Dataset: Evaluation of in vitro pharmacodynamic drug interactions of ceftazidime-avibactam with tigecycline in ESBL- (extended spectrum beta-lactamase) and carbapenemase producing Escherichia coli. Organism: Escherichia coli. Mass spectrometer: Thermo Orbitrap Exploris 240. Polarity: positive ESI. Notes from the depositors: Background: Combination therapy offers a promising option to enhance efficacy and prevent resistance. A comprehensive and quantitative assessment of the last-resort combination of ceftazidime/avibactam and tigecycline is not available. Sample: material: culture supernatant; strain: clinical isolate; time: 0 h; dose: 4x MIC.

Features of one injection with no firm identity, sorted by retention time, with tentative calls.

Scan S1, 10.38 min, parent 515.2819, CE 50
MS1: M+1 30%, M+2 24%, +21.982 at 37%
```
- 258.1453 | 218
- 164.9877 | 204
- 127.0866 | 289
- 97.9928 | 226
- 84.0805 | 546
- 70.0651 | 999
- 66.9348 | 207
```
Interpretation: By mass alone: 127.0866 C6H11N2O+, 84.0805 C5H10N+, 70.0651 C4H8N+. Formula candidates: C24H44N4O4PS+, score 0.22.

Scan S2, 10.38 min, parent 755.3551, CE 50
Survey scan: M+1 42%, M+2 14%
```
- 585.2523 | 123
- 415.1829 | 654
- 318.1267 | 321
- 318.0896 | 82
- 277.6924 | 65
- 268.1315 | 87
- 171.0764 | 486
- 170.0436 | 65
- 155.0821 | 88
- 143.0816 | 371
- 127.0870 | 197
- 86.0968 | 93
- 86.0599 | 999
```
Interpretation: By mass alone: 171.0764 C7H11N2O3+, 143.0816 C6H11N2O2+, 86.0968 C5H12N+, 86.0599 C4H8NO+. Formula candidates: C31H55N4O17+, score 0.10.

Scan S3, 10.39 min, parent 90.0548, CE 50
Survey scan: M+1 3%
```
- 90.0549 | 47 = precursor
- 83.7329 | 19
- 75.9739 | 19
- 63.6384 | 20
- 44.0494 | 999 = C2H6N+ (loss of CH2O2)
```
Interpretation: Ion C3H8NO2+, likely [M+H]+ of C3H7NO2; structure open. A better scan would help confirm this.
Ranked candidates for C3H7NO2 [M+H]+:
Alanine, CC(N)C(=O)O (30%)
not listed (70%)
